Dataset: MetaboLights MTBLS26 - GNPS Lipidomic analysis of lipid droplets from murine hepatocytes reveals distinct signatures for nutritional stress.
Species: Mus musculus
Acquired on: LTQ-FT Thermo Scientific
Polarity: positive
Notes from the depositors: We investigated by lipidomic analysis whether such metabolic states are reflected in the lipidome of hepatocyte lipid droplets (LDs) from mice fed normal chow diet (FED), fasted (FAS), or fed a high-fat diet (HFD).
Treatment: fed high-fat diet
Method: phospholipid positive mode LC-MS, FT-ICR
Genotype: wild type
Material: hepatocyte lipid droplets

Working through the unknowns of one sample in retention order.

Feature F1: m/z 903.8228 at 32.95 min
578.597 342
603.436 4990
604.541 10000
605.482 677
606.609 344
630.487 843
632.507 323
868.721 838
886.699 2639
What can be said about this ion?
Ion formula probably C57H108NO6+.

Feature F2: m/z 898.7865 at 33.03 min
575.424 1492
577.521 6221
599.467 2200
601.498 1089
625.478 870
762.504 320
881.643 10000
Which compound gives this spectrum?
Ion formula probably C57H104NO6+. This scan alone may not settle the call. Some main peaks are unassigned, so the spectrum may be mixed.

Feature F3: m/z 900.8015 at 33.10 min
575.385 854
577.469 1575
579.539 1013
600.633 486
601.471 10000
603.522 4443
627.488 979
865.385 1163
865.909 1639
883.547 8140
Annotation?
Ion formula probably C57H106NO6+. Confidence 0.68.

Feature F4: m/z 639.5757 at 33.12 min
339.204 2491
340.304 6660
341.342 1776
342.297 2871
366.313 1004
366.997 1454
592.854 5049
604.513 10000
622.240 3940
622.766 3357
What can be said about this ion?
Ion formula probably C39H76NO5+. What was isolated is the M+1 isotope of that ion.

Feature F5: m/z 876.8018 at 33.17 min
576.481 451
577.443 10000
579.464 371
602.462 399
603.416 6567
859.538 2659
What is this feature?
Ion formula probably C55H106NO6+. This scan alone may not settle the call. Some main peaks are unassigned, so the spectrum may be mixed.

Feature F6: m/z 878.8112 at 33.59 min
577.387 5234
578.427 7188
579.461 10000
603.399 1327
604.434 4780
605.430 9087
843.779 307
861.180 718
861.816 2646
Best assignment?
Ion formula probably C55H106NO6+. What was isolated is the M+2 isotope of that ion.

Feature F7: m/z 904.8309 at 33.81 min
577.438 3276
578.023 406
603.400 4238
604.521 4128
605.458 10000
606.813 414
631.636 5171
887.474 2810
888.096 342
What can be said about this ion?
Ion formula probably C57H110NO6+. Some main peaks are unassigned, so the spectrum may be mixed.

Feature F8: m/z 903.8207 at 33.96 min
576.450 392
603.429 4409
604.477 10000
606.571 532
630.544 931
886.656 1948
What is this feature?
Ion formula probably C57H108NO6+. What was isolated is the M+1 isotope of that ion.

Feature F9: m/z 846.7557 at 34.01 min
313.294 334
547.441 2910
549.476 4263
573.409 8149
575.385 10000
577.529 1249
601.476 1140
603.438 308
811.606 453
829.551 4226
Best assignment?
Ion formula probably C53H100NO6+. This scan alone may not settle the call. Some main peaks are unassigned, so the spectrum may be mixed.

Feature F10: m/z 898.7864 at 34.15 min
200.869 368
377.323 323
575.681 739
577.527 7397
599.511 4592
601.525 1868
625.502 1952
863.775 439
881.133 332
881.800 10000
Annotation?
The ion is C57H104NO6+. Class: Glycerolipids. Confidence 0.95.

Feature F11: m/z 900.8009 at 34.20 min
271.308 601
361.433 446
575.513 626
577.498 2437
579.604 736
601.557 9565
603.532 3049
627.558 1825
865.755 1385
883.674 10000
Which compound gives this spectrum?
Ion formula probably C57H106NO6+. Confidence 0.79.

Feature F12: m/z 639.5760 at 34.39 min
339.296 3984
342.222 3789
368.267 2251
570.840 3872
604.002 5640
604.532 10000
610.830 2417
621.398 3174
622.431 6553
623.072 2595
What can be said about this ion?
Ion formula probably C39H76NO5+. What was isolated is the M+1 isotope of that ion.

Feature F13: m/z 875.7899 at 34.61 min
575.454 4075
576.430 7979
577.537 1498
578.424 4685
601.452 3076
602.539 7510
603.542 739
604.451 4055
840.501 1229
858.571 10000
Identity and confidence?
Ion formula probably C55H104NO6+. What was isolated is the M+1 isotope of that ion.

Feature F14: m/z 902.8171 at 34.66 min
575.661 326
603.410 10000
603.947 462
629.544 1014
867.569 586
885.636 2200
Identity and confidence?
Ion formula probably C57H108NO6+. Some main peaks are unassigned, so the spectrum may be mixed.

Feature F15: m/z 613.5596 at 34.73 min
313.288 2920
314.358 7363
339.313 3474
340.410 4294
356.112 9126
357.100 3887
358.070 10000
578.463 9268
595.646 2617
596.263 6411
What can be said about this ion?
Ion formula probably C37H74NO5+. What was isolated is the M+1 isotope of that ion.

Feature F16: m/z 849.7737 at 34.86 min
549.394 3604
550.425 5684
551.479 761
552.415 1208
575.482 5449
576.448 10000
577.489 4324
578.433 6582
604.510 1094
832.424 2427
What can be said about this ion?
Ion formula probably C53H102NO6+. What was isolated is the M+1 isotope of that ion.

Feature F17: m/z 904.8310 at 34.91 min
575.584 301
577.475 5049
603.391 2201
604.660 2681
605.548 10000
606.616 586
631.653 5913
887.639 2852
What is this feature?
Ion formula probably C57H110NO6+. Confidence 0.75.

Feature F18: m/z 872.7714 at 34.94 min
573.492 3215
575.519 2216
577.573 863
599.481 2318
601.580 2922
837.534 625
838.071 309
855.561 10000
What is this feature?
Ion formula probably C55H102NO6+. Some main peaks are unassigned, so the spectrum may be mixed.
